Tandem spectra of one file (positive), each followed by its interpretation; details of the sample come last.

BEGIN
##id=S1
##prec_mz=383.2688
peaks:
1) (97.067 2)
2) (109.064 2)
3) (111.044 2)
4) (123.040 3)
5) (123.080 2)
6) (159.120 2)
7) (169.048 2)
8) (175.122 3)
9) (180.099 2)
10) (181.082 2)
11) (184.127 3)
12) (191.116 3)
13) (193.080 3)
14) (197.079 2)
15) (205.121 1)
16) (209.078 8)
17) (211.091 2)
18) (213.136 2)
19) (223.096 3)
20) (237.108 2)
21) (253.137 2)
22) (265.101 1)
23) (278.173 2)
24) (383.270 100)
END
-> Fragments with one fitting formula: 111.044 C6H7O2+, 109.064 C7H9O+. RT 4.2 min.

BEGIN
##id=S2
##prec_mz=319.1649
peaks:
1) (107.086 7)
2) (108.080 5) <C7H10N+>
3) (113.059 5) <C6H9O2+>
4) (123.081 15)
5) (124.074 6)
6) (125.071 5) <C6H9N2O+>
7) (127.008 6)
8) (129.071 5)
9) (134.060 16) <C8H8NO+>
10) (135.067 13) <C8H9NO+•>
11) (136.076 7) <C8H10NO+>
12) (147.069 10)
13) (148.075 100) <C9H10NO+>
14) (149.083 7)
15) (159.115 5)
16) (163.114 6)
17) (166.086 80) <C9H12NO2+>
18) (167.090 13)
19) (176.070 21) <C10H10NO2+>
20) (189.058 5)
21) (193.120 5)
22) (194.080 61) <C10H12NO3+>
23) (195.092 6)
24) (196.095 8)
25) (203.102 8) <C8H15N2O4+>
26) (207.039 5) <C9H7N2O4+>
27) (216.101 8) <C13H14NO2+>
28) (229.133 7) <C14H17N2O+ (loss of C3H6O3)>
29) (230.113 9)
30) (258.108 21)
31) (259.140 10)
32) (273.162 7)
33) (275.114 6)
34) (276.123 7) <C15H18NO4+ (loss of C2H5N)>
END
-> Likely formula C17H22N2O4 ([M+H]+, ion C17H23N2O4+). RT 4.3 min.

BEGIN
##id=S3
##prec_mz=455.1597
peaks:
1) (180.081 9) <C13H10N+>
2) (192.078 7) <C8H15ClNO2+>
3) (206.084 6)
4) (207.091 100) <C14H11N2+>
5) (208.095 17)
6) (223.085 6) <C14H11N2O+>
7) (235.097 30) <C14H11N4+>
8) (258.100 5) <C11H17ClN3O2+>
9) (294.101 7) <C20H12N3+>
10) (311.127 8) <C14H20ClN4O2+>
11) (347.106 7) <C20H16ClN4+>
END
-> Likely formula C22H23ClN6O3 ([M+H]+, ion C22H24ClN6O3+). Class: Azoles. RT 4.3 min.
Chance of each structure for C22H23ClN6O3 [M+H]+: CC(O)CC(O)c1nc(Cl)c(CO)n1Cc1ccc(-c2ccccc2-c2nn[nH]n2)cc1 (in silico) (17%) | something else (83%)

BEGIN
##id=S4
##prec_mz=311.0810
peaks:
1) (92.049 19) <C6H6N+ (piece *c1ccc(N)cc1)>
2) (108.044 40) <C6H6NO+>
3) (141.053 4)
4) (154.061 10) <C6H8N3O2+ (piece *Nc1cc(OC)nc(OC)n1)>
5) (155.068 6)
6) (156.011 34) <C6H6NO2S+ (piece *S(=O)(=O)c1ccc(N)cc1)>
7) (156.076 100) <C6H10N3O2+ (piece *Nc1cc(OC)nc(OC)n1)>
8) (157.079 6)
9) (173.058 9)
10) (218.023 9) <C6H8N3O4S+ (piece *S(=O)(=O)Nc1cc(OC)nc(OC)n1)>
11) (230.080 4)
12) (245.104 10) <C12H13N4O2+ (loss of H2O2S)>
13) (311.081 14) <precursor>
END
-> [M+H]+ of C12H14N4O4S, probably Sulfadimethoxine, COc1cc(NS(=O)(=O)c2ccc(N)cc2)nc(OC)n1. Class: Benzene and substituted derivatives. RT 4.4 min.
Chance of each structure for C12H14N4O4S [M+H]+: Sulfadimethoxine, COc1cc(NS(=O)(=O)c2ccc(N)cc2)nc(OC)n1 (79%) | sulphamoprine, COc1cc(OC)nc(NS(=O)(=O)c2ccc(N)cc2)n1 (9%) | Sulfadoxine, COc1ncnc(NS(=O)(=O)c2ccc(N)cc2)c1OC (5%) | something else (7%)

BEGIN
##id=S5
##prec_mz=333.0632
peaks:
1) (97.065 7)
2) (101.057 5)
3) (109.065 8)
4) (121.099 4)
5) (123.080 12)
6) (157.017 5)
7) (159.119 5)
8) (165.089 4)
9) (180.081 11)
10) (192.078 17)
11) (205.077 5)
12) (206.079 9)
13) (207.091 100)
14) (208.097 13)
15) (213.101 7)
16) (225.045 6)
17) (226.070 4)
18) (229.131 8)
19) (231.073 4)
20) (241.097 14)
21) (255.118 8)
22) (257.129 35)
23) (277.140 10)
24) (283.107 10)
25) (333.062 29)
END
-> Ion formula C12H14N4NaO4S+; adduct and structure open. This ion alone may not settle the call. Some main peaks are unassigned, so the spectrum may be mixed. RT 4.4 min.

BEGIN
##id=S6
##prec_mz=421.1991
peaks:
1) (178.076 5)
2) (180.081 13) <C13H10N+>
3) (190.065 8) <C14H8N+>
4) (206.083 7)
5) (207.092 100) <C14H11N2+>
6) (208.094 12)
7) (235.097 8) <C14H11N4+>
END
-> Likely formula C22H24N6O3 ([M+H]+, ion C22H25N6O3+). RT 4.4 min.

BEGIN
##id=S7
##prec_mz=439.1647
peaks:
1) (180.081 9) <C13H10N+>
2) (192.080 11) <C14H10N+>
3) (206.084 8)
4) (207.092 100) <C14H11N2+>
5) (208.095 14)
6) (235.098 7) <C14H11N4+>
END
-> Tentatively CC(O)CCc1nc(Cl)c(CO)n1Cc1ccc(-c2ccccc2-c2nn[nH]n2)cc1 or a related isomer (C22H23ClN6O2, [M+H]+). RT 4.5 min.
Chance of each structure for C22H23ClN6O2 [M+H]+: CC(O)CCc1nc(Cl)c(CO)n1Cc1ccc(-c2ccccc2-c2nn[nH]n2)cc1 (41%) | CCCC(O)c1nc(Cl)c(CO)n1Cc1ccc(-c2ccccc2-c2nn[nH]n2)cc1 (6%) | something else (53%)

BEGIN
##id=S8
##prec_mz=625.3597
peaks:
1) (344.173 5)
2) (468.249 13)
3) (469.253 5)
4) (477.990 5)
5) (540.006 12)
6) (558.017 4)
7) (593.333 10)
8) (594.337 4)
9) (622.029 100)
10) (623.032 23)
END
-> Ion formula C34H49N4O7+; adduct and structure open. This scan alone may not settle the call. Some main peaks are unassigned, so the spectrum may be mixed. RT 4.7 min.

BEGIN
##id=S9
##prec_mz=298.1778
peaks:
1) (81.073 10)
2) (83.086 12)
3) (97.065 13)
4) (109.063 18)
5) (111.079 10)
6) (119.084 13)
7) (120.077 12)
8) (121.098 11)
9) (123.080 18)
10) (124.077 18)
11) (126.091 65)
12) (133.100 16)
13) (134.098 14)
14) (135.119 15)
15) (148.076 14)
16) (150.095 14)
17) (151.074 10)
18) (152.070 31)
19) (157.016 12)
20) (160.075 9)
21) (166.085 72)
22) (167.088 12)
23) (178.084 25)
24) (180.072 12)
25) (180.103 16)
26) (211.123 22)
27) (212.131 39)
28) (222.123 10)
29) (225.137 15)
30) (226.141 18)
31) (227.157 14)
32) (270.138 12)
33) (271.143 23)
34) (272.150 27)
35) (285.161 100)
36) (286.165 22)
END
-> Fragments with one fitting formula: 126.091 C7H12NO+, 97.065 C6H9O+, 83.086 C6H11+. RT 4.7 min.

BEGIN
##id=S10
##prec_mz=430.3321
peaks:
1) (100.076 2) <C5H10NO+>
2) (122.096 1) <C8H12N+>
3) (123.041 1)
4) (128.070 24) <C6H10NO2+>
5) (129.074 1)
6) (140.107 2) <C8H14NO+>
7) (147.115 1)
8) (156.103 2)
9) (158.117 1) <C8H16NO2+>
10) (159.117 1) <C12H15+>
11) (161.132 6) <C12H17+>
12) (255.210 4) <C19H27+>
13) (273.220 5) <C19H29O+>
14) (412.323 1)
15) (430.331 100) <precursor>
END
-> Likely formula C27H43NO3 ([M+H]+, ion C27H44NO3+). Class: Steroids and steroid derivatives. RT 4.8 min.

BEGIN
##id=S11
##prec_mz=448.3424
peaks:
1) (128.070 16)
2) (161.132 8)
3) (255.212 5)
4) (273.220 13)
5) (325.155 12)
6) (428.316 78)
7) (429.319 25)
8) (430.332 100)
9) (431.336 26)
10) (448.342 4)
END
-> Ion formula C27H46NO4+; adduct and structure open. RT 4.8 min.

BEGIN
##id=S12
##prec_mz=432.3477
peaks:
1) (112.075 16) <C6H10NO+>
2) (144.044 4) <C9H6NO+>
3) (273.221 7) <C19H29O+>
4) (414.336 100) <C27H44NO2+ (loss of H2O)>
5) (415.341 31)
6) (416.342 4)
7) (430.326 4)
8) (432.349 5) <precursor>
END
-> Likely formula C27H45NO3 ([M+H]+, ion C27H46NO3+). Class: Steroids and steroid derivatives. This scan alone may not settle the call. RT 5.1 min.
Chance of each structure for C27H45NO3 [M+H]+: Peimine, CC1CCC2N(C1)CC1C3CC4C(CC(O)C5CC(O)CCC54C)C3CCC1C2(C)O (7%) | CC1CNC2C(C)C3C(CC4C5CCC6CC(O)CCC6(C)C5CCC43C)OC2(O)C1 (7%) | CC1CNC2(OC3CC4C5CCC6CC(O)CCC6(C)C5CCC4(C)C3C2C)C(O)C1 (4%) | something else (82%)

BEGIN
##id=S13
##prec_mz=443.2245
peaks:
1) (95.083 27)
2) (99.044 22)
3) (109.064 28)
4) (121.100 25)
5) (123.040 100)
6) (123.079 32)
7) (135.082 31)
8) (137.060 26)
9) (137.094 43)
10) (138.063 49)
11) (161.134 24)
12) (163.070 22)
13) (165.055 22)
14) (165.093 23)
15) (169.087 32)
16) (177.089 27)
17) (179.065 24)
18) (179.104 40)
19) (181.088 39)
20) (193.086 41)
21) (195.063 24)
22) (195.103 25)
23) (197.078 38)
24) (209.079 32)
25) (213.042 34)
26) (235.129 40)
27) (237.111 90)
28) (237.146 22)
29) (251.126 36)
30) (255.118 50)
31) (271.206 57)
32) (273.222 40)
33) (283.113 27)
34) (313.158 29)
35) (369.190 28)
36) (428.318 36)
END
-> Best ion formula, uncertain: C20H36NaO9+. This scan alone may not settle the call. RT 5.1 min.

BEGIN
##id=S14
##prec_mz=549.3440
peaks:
1) (299.176 46) <C18H23N2O2+>
2) (300.183 100) <C18H24N2O2+•>
3) (301.188 24)
4) (424.259 12) <C25H34N3O3+>
5) (425.267 19) <C27H37O4+>
6) (426.275 18) <C25H36N3O3+>
7) (549.342 30) <precursor>
END
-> Likely formula C32H44N4O4 ([M+H]+, ion C32H45N4O4+). Class: Tetrapyrroles and derivatives. This scan alone may not settle the call. RT 5.1 min.

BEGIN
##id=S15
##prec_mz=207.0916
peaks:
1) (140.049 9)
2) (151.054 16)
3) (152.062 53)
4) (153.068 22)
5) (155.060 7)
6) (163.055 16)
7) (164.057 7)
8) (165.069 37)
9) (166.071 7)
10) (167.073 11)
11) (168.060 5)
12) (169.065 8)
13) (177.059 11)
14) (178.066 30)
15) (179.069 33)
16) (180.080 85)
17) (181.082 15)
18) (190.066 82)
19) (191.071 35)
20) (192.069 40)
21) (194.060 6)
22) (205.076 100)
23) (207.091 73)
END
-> Ion formula C14H11N2+; adduct and structure open. May be an in-source fragment. RT 5.3 min.

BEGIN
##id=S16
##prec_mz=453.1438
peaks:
1) (110.070 5)
2) (168.080 19) <C12H10N+>
3) (169.065 6) <C12H9O+>
4) (178.065 8) <C13H8N+>
5) (193.076 4) <C13H9N2+>
6) (194.073 30) <C11H13ClN+>
7) (195.088 15)
8) (196.076 34) <C13H10NO+>
9) (197.079 6)
10) (205.076 20) <C14H9N2+>
11) (206.063 13)
12) (207.067 8) <C11H12ClN2+>
13) (208.063 9) <C10H11ClN3+>
14) (209.076 7)
15) (222.080 14) <C13H15ClO+•>
16) (223.086 100) <C14H11N2O+>
17) (224.090 17)
18) (251.093 36) <C14H11N4O+>
19) (252.094 5)
20) (391.297 4)
21) (406.308 40)
22) (407.307 10)
23) (408.318 5)
END
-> Tentatively CCCCc1nc(Cl)c(C(=O)O)n1Cc1ccc(-c2ccc(O)cc2-c2nn[nH]n2)cc1 or a related isomer (C22H21ClN6O3, [M+H]+). Class: Benzene and substituted derivatives. RT 5.3 min.
Chance of each structure for C22H21ClN6O3 [M+H]+: CCCCc1nc(Cl)c(C(=O)O)n1Cc1ccc(-c2ccccc2-c2nn[nH]n2)c(O)c1 (in silico) (9%) | CCCCc1nc(Cl)c(C(=O)O)n1Cc1ccc(-c2ccc(O)cc2-c2nn[nH]n2)cc1 (8%) | CCCCc1nc(Cl)c(C(=O)O)n1Cc1ccc(-c2cc(O)ccc2-c2nn[nH]n2)cc1 (in silico) (4%) | something else (79%)

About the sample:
Organism listed for the study: Homo sapiens
MS platform: maXis
Study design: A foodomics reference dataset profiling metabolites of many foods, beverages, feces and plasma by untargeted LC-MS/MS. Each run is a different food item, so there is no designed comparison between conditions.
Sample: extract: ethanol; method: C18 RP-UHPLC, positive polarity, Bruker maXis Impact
Project: CIAO C18-LC-MS/MS Positive Polarity
MassIVE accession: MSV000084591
